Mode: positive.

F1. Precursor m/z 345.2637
- ABUNDANT (25-100%): 81.070 [C6H9+] 85.101 [C6H13+] 95.086 [C7H11+] 113.096 [C7H13O+] 121.101 [C9H13+] 139.112 [C9H15O+] 165.128 [C11H17O+ (C8H20O4 lost)] 277.216 [C18H29O2+ (CH8O3 lost)] 295.227 [C18H31O3+ (CH6O2 lost)] 309.243 [C19H33O3+ (2 H2O lost)]
A weak lead: FA 18:1;O3 methyl ester, C19H36O5, [M+H]+. Retention 10.2 min.

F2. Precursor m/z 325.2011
- ABUNDANT (25-100%): 209.117 [C12H17O3+ (C6H12O2 lost)] 237.112 [C13H17O4+ (C5H12O lost)]
- LESS ABUNDANT (5-25%): 111.044 [C6H7O2+] 131.107 [C7H15O2+ (C11H14O3 lost)] 153.055 [C8H9O3+ (C10H20O2 lost)] 181.050 [C9H9O4+ (C9H20O lost)] 191.107 [C12H15O2+ (C6H14O3 lost)] 213.089 269.139 [C14H21O5+ (C4H8 lost)] 293.175 [C17H25O4+ (CH4O lost)]
Ion C18H29O5+, likely [M+H]+ of C18H28O5; structure open. Retention 10.2 min.

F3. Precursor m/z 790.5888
- ABUNDANT (25-100%): 117.091 [C6H13O2+] 175.133 [C9H19O3+]
- LESS ABUNDANT (5-25%): 99.081 [C6H11O+] 115.075 [C6H11O2+] 233.175 [C12H25O4+]
- LOW ABUNDANCE (0-5%): 87.044 97.065 101.096 [C6H13O+] 157.123 291.217
Likely CC(O)COC(C)COC(C)COC(C)COC(C)COC(C)COC(C)COC(C)COC(C)COC(C)COC(C)COC(C)COC(C)CO (C39H80O14, [M+NH4]+). Likely class: Organooxygen compounds. Retention 10.2 min.
Chance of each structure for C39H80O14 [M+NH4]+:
  CC(O)COC(C)COC(C)COC(C)COC(C)COC(C)COC(C)COC(C)COC(C)COC(C)COC(C)COC(C)COC(C)CO: 76%
  something else: 24%

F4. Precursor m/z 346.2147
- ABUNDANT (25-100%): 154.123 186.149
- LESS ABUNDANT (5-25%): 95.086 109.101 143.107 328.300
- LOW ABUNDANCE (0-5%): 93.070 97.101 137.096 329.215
Small ions: 154.123 C9H16NO+, 143.107 C8H15O2+, 109.101 C8H13+, 95.086 C7H11+. Retention 10.2 min.

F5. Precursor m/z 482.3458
- ABUNDANT (25-100%): 418.293 450.319 [C24H45NNaO5+ (CH4O lost)] 482.346 [precursor]
- LESS ABUNDANT (5-25%): 95.084 107.084 113.058 [C4H10NaO2+] 194.115 [C9H17NNaO2+] 223.064 225.043 436.168
Best ion formula, uncertain: C25H49NNaO6+. This ion alone may not settle the call. Retention 10.3 min.

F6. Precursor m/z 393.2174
- ABUNDANT (25-100%): 393.218 [precursor]
- LESS ABUNDANT (5-25%): 125.060 [C7H9O2+] 176.107 [C11H14NO+] 244.097 [C14H14NO3+ (C10H15N lost)] 361.192 [C23H25N2O2+ (CH4O lost)]
- LOW ABUNDANCE (0-5%): 111.044 [C6H7O2+] 120.045 [C7H6NO+] 134.060 [C8H8NO+] 227.119 [C14H15N2O+ (C10H14O2 lost)] 321.160 [C20H21N2O2+ (C4H8O lost)]
Best ion formula, uncertain: C24H29N2O3+. Retention 10.3 min.
Chance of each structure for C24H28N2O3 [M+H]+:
  CCc1cccc(CC)c1NC(=O)c1cc(C(=O)OC)c2c(CC)ccc(C)n12: 15%
  CCC1C=CC=C(C2(C(=O)CN3CCc4cccc(OC)c4C3)C=NC=CO2)C1: 3%
  something else: 82%

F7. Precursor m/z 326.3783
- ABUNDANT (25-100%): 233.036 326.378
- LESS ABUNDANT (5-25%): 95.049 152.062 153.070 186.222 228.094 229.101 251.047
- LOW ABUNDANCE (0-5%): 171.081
Best ion formula, uncertain: C22H48N+. Retention 10.3 min.

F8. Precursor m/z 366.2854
- ABUNDANT (25-100%): 161.133 [C12H17+] 221.154 253.180 [C15H25O3+ (C3H15NO3 lost)]
- LESS ABUNDANT (5-25%): 109.101 [C8H13+] 147.081 [C10H11O+] 185.132 [C14H17+ (C4H23NO6 lost)] 193.159 [C13H21O+ (C5H19NO5 lost)] 203.143 238.180 349.274
Best ion formula, uncertain: C18H40NO6+. This scan alone may not settle the call. Retention 10.3 min.

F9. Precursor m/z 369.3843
- ABUNDANT (25-100%): 324.326 [C21H42NO+ (C2H7N lost)] 369.384 [precursor]
Likely Stearamidopropyl dimethylamine, CCCCCCCCCCCCCCCCCC(=O)NCCCN(C)C or a close isomer (C23H48N2O, [M+H]+). Likely class: Fatty Acyls. Retention 10.3 min.
Chance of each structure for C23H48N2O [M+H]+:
  Stearamidopropyl dimethylamine, CCCCCCCCCCCCCCCCCC(=O)NCCCN(C)C: 81%
  something else: 19%

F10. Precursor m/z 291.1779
- ABUNDANT (25-100%): 291.178 [precursor]
- LESS ABUNDANT (5-25%): 189.073 [C12H13S+ (C6H14O lost)] 203.089 [C13H15S+ (C5H12O lost)] 217.105 [C14H17S+ (C4H10O lost)]
- LOW ABUNDANCE (0-5%): 83.086 [C6H11+] 89.060 163.058 [C10H11S+ (C8H16O lost)] 175.058 [C11H11S+ (C7H16O lost)] 191.089 [C12H15S+ (C6H12O lost)] 231.120 [C15H19S+ (C3H8O lost)]
Best ion formula, uncertain: C18H27OS+. Retention 10.4 min.

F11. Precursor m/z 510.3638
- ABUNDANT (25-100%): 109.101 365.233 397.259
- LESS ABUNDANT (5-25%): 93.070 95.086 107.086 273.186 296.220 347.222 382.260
Small ions: 109.101 C8H13+, 107.086 C8H11+, 95.086 C7H11+, 93.070 C7H9+. Candidate ion formulas, none certain: C25H52NO9+ (score 0.16, explains 70%). Retention 10.4 min.

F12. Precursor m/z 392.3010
- ABUNDANT (25-100%): 127.075 [C7H11O2+] 163.075 [C10H11O2+] 199.133 [C11H19O3+ (C9H23NO3 lost)]
- LESS ABUNDANT (5-25%): 105.034 [C7H5O+] 113.060 [C6H9O2+] 163.148 [C12H19+] 181.159 [C12H21O+] 199.169 [C12H23O2+ (C8H19NO4 lost)] 293.211 [C18H29O3+ (C2H13NO3 lost)] 311.222 [C18H31O4+ (C2H11NO2 lost)]
Best ion formula, uncertain: C20H42NO6+. Retention 10.4 min.

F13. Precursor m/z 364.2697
- ABUNDANT (25-100%): 113.060 [C6H9O2+] 127.075 [C7H11O2+] 139.112 [C9H15O+] 229.144 283.191 [C16H27O4+ (C2H11NO2 lost)]
- LESS ABUNDANT (5-25%): 81.070 [C6H9+] 95.049 [C6H7O+] 121.101 [C9H13+] 171.138 [C10H19O2+ (C8H19NO4 lost)] 251.164 [C15H23O3+ (C3H15NO3 lost)]
Ion C18H38NO6+, likely [M+NH4]+ of C18H34O6; structure open. This scan alone may not settle the call. Retention 10.4 min.

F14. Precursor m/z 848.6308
- ABUNDANT (25-100%): 117.091 [C6H13O2+] 175.133 [C9H19O3+]
- LESS ABUNDANT (5-25%): 99.081 [C6H11O+] 101.096 [C6H13O+] 115.076 [C6H11O2+] 233.175 [C12H25O4+]
- LOW ABUNDANCE (0-5%): 87.044 [C4H7O2+] 97.065 [C6H9O+] 157.123 291.218
Likely CC(O)COC(C)COC(C)COC(C)COC(C)COC(C)COC(C)COC(C)COC(C)COC(C)COC(C)COC(C)COC(C)COC(C)CO (C42H86O15, [M+NH4]+). Retention 10.4 min.
Chance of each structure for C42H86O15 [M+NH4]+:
  CC(O)COC(C)COC(C)COC(C)COC(C)COC(C)COC(C)COC(C)COC(C)COC(C)COC(C)COC(C)COC(C)COC(C)CO: 78%
  something else: 22%

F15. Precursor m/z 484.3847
- ABUNDANT (25-100%): 89.060 [C4H9O2+] 133.086 [C6H13O3+]
- LESS ABUNDANT (5-25%): 85.101 [C6H13+] 177.112 [C8H17O4+] 229.216 [C14H29O2+] 327.202 [C14H31O8+ (C10H23N lost)] 467.358 [C24H51O8+ (NH3 lost)]
- LOW ABUNDANCE (0-5%): 87.044 117.091 [C6H13O2+] 273.243
[M+NH4]+ of C24H50O8; a weak lead is CCCCCCCCCCOCCOCCOCCOCCOCCOCCOCCO or something close to it. Retention 10.4 min.
Chance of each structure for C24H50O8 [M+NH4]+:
  CCCCCCCCCCOCCOCCOCCOCCOCCOCCOCCO: 66%
  something else: 34%

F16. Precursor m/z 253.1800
- ABUNDANT (25-100%): 81.070 [C6H9+ (C9H16O3 lost)] 93.070 [C7H9+ (C8H16O3 lost)] 95.086 [C7H11+ (C8H14O3 lost)] 107.086 [C8H11+ (C7H14O3 lost)] 119.086 [C9H11+ (C6H14O3 lost)] 151.076 [C9H11O2+ (C6H14O lost)] 161.133 [C12H17+ (C3H8O3 lost)] 221.154 [C14H21O2+ (CH4O lost)] 235.133 253.181 [precursor]
Ion C15H25O3+, likely [M+H]+ of C15H24O3; structure open. Retention 10.4 min.

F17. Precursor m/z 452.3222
- ABUNDANT (25-100%): 89.060 [C4H9O2+] 145.122 [C8H17O2+ from *CCOCCOCCCC] 155.070 [C8H11O3+] 163.133 [C8H19O3+ from *OCCOCCOCCCC] 217.107 [C10H17O5+] 317.196
- LESS ABUNDANT (5-25%): 107.070 [C4H11O3+] 157.086 [C8H13O3+] 173.081 [C8H13O4+] 255.159
Likely Bis[2-(2-butoxyethoxy)ethyl] hexandioate, CCCCOCCOCCOC(=O)CCCCC(=O)OCCOCCOCCCC (C22H42O8, [M+NH4]+). Retention 10.4 min.
Chance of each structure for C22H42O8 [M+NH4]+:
  Bis[2-(2-butoxyethoxy)ethyl] hexandioate, CCCCOCCOCCOC(=O)CCCCC(=O)OCCOCCOCCCC: 77%
  something else: 23%

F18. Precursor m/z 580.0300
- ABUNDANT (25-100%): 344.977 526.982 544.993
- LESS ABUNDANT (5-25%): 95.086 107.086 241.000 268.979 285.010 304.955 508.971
Losses from the precursor: H2O + NH3 to 544.993. Small ions: 107.086 C8H11+, 95.086 C7H11+. Retention 10.4 min.

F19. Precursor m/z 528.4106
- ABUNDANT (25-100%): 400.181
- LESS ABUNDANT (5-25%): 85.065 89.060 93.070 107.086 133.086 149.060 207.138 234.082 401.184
Best ion formula, uncertain: C26H58NO9+. This scan alone may not settle the call. Much of the strong signal is not assigned to this ion. Retention 10.4 min.

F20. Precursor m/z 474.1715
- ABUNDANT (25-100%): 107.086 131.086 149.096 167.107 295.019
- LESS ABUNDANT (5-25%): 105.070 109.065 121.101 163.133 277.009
Small ions: 167.107 C10H15O2+, 163.133 C8H19O3+, 149.096 C10H13O+, 131.086 C10H11+, 121.101 C9H13+, 109.065 C7H9O+, 107.086 C8H11+, 105.070 C8H9+. Retention 10.4 min.

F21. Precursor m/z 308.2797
- ABUNDANT (25-100%): 85.101 [C6H13+] 89.060 133.086 151.096 [C6H15O4+ (C10H23N lost)]
- LESS ABUNDANT (5-25%): 107.070 [C4H11O3+] 291.253 [C16H35O4+ (NH3 lost)]
[M+NH4]+ of C16H34O4; a weak lead is 2-[2-(2-decoxyethoxy)ethoxy]ethanol, CCCCCCCCCCOCCOCCOCCO or something close to it. Retention 10.4 min.
Chance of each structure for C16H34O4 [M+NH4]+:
  2-[2-(2-decoxyethoxy)ethoxy]ethanol, CCCCCCCCCCOCCOCCOCCO: 56%
  2-[2-[2-(8-methylnonoxy)ethoxy]ethoxy]ethanol, CC(C)CCCCCCCOCCOCCOCCO: 11%
  something else: 33%

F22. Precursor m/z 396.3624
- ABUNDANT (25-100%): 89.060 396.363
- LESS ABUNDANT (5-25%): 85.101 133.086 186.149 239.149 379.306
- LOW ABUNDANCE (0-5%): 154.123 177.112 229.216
Small ions: 154.123 C9H16NO+, 133.086 C6H13O3+, 89.060 C4H9O2+, 85.101 C6H13+. Often a marker: 133.086 (polyethylene glycol unit), 89.060 (polyethylene glycol unit); isomers are possible. Retention 10.5 min.

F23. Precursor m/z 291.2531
- ABUNDANT (25-100%): 89.060 151.097 [C6H15O4+ (C10H20 lost)]
- LESS ABUNDANT (5-25%): 85.101 [C6H13+] 133.086 189.073 203.089 217.105
- LOW ABUNDANCE (0-5%): 83.086 107.070 175.058
[M+H]+ of C16H34O4; a weak lead is 2-[2-(2-decoxyethoxy)ethoxy]ethanol, CCCCCCCCCCOCCOCCOCCO or something close to it. Likely class: Organooxygen compounds. Retention 10.5 min.
Chance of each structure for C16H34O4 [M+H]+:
  2-[2-(2-decoxyethoxy)ethoxy]ethanol, CCCCCCCCCCOCCOCCOCCO: 55%
  2-[2-[2-(8-methylnonoxy)ethoxy]ethoxy]ethanol, CC(C)CCCCCCCOCCOCCOCCO: 7%
  2-[2-[2-(3-methylnonoxy)ethoxy]ethoxy]ethanol, CCCCCCC(C)CCOCCOCCOCCO: 3%
  2-[2-[2-(7-methylnonoxy)ethoxy]ethoxy]ethanol, CCC(C)CCCCCCOCCOCCOCCO: 3%
  something else: 32%

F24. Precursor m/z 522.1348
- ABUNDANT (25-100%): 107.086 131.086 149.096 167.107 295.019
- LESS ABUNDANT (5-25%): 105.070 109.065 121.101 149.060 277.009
Small ions: 167.107 C10H15O2+, 149.096 C10H13O+, 131.086 C10H11+, 121.101 C9H13+, 109.065 C7H9O+, 107.086 C8H11+, 105.070 C8H9+. Candidate ion formulas, none certain: C18H30NNaO13P+ (score 0.24, explains 100%). Retention 10.5 min.

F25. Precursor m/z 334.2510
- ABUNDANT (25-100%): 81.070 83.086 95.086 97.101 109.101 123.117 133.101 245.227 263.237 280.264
Small ions: 133.101 C10H13+, 123.117 C9H15+, 109.101 C8H13+, 97.101 C7H13+, 95.086 C7H11+, 83.086 C6H11+, 81.070 C6H9+. Candidate ion formulas, none certain: C17H37NO3P+ (score 0.13, explains 93%). Retention 10.5 min.

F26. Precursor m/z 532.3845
- ABUNDANT (25-100%): 89.060 121.065 [C8H9O+] 133.086 165.091 [C10H13O2+] 233.190 [C16H25O+ from *CCOc1ccc(C(C)(C)CC(C)(C)C)cc1] 277.217 [C18H29O2+ from *CCOCCOc1ccc(C(C)(C)CC(C)(C)C)cc1] 403.233 [C20H35O8+ from *c1ccc(OCCOCCOCCOCCOCCOCCOCCO)cc1] 515.358 [C28H51O8+ (NH3 lost)]
- LESS ABUNDANT (5-25%): 147.081 [C10H11O+] 177.113
Likely CC(C)(C)CC(C)(C)c1ccc(OCCOCCOCCOCCOCCOCCOCCO)cc1 (C28H50O8, [M+NH4]+). Retention 10.5 min.
Chance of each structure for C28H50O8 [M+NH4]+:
  CC(C)(C)CC(C)(C)c1ccc(OCCOCCOCCOCCOCCOCCOCCO)cc1: 74%
  something else: 26%

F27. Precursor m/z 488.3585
- ABUNDANT (25-100%): 89.060 121.065 [C8H9O+] 133.086 165.091 [C10H13O2+] 233.190 [C16H25O+ from *CCOc1ccc(C(C)(C)CC(C)(C)C)cc1] 277.217 359.207 [C18H31O7+ from *c1ccc(OCCOCCOCCOCCOCCOCCO)cc1] 471.332 [C26H47O7+ (NH3 lost)]
- LESS ABUNDANT (5-25%): 177.112 209.117 [C12H17O3+]
Likely CC(C)(C)CC(C)(C)c1ccc(OCCOCCOCCOCCOCCOCCO)cc1 (C26H46O7, [M+NH4]+). Likely class: Benzene and substituted derivatives. Retention 10.5 min.
Chance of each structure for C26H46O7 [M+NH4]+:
  CC(C)(C)CC(C)(C)c1ccc(OCCOCCOCCOCCOCCOCCO)cc1: 78%
  something else: 22%

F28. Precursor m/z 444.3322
- ABUNDANT (25-100%): 89.060 121.065 [C8H9O+] 133.086 165.091 [C10H13O2+] 315.180 [C16H27O6+ from *c1ccc(OCCOCCOCCOCCOCCO)cc1] 427.306 [C24H43O6+ (NH3 lost)]
- LESS ABUNDANT (5-25%): 199.073 209.117 [C12H17O3+] 233.190 [C16H25O+ from *CCOc1ccc(C(C)(C)CC(C)(C)C)cc1] 277.216
Likely CC(C)(C)CC(C)(C)c1ccc(OCCOCCOCCOCCOCCO)cc1 (C24H42O6, [M+NH4]+). Retention 10.5 min.
Chance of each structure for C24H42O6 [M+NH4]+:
  CC(C)(C)CC(C)(C)c1ccc(OCCOCCOCCOCCOCCO)cc1: 76%
  something else: 24%

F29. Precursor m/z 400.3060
- ABUNDANT (25-100%): 89.060 121.065 [C8H9O+] 165.091 [C10H13O2+] 271.154 [C14H23O5+ (C8H19N lost)]
- LESS ABUNDANT (5-25%): 133.086 199.073 209.117 [C12H17O3+ (C10H25NO2 lost)] 229.180 [C13H25O3+ (C9H17NO2 lost)] 233.190 383.280 [C22H39O5+ (NH3 lost)]
[M+NH4]+ of C22H38O5; a weak lead is Triton X-45(n=4), CC(C)(C)CC(C)(C)c1ccc(OCCOCCOCCOCCO)cc1 or something close to it. Retention 10.5 min.
Chance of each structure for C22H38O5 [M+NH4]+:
  Triton X-45(n=4), CC(C)(C)CC(C)(C)c1ccc(OCCOCCOCCOCCO)cc1: 35%
  something else: 65%

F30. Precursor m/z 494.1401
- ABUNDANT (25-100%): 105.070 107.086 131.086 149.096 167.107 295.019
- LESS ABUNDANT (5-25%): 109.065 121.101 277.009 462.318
Small ions: 167.107 C10H15O2+, 149.096 C10H13O+, 131.086 C10H11+, 121.101 C9H13+, 109.065 C7H9O+, 107.086 C8H11+, 105.070 C8H9+. Retention 10.5 min.

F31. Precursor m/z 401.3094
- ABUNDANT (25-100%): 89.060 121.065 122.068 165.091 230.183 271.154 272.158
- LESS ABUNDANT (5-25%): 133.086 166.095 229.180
Ion C22H42NO5+, likely [M+NH4]+ of C22H38O5; structure open. What was isolated is the M+1 isotope of that ion. Retention 10.5 min.

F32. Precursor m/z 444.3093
- ABUNDANT (25-100%): 89.060 [C4H9O2+] 121.065 [C8H9O+] 133.086 [C6H13O3+] 165.091 [C10H13O2+] 199.073 [C6H16O5P+] 315.181 427.306
- LESS ABUNDANT (5-25%): 209.117 [C12H17O3+] 277.217 [C18H29O2+ (C2H18NO5P lost)] 299.162 [C12H28O6P+ (C8H19NO lost)]
Best ion formula, uncertain: C20H47NO7P+. This scan alone may not settle the call. Retention 10.5 min.

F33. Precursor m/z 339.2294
- ABUNDANT (25-100%): 89.060 [C4H9O2+] 95.049 [C6H7O+] 113.060 [C6H9O2+] 227.105 [C8H20O5P+ (C8H16 lost)]
- LESS ABUNDANT (5-25%): 81.070 [C6H9+] 95.086 [C7H11+] 101.096 [C6H13O+] 109.101 [C8H13+] 145.122 [C8H17O2+ (C8H19O3P lost)] 171.042 [C4H12O5P+ (C12H24 lost)]
Best ion formula, uncertain: C16H36O5P+. This scan alone may not settle the call. Retention 10.5 min.

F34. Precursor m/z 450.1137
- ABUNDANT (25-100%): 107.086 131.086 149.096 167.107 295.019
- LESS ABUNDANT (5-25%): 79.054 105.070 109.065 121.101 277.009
Small ions: 167.107 C10H15O2+, 149.096 C10H13O+, 131.086 C10H11+, 121.101 C9H13+, 109.065 C7H9O+, 107.086 C8H11+, 105.070 C8H9+, 79.054 C6H7+. Candidate ion formulas, none certain: C28H17FNO4+ (score 0.16, explains 93%); C22H25ClNO5S+ (score 0.13, explains 98%). Retention 10.5 min.

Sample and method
Source given for the study: environmental samples
Mass spectrometer: Q Exactive
Study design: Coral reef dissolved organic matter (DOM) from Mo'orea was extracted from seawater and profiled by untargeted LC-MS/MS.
Material: seawater DOM (PPL extract)
Setting: coral reef, Mo'orea
Method: Q Exactive LC-MS/MS, PPL extract
Title: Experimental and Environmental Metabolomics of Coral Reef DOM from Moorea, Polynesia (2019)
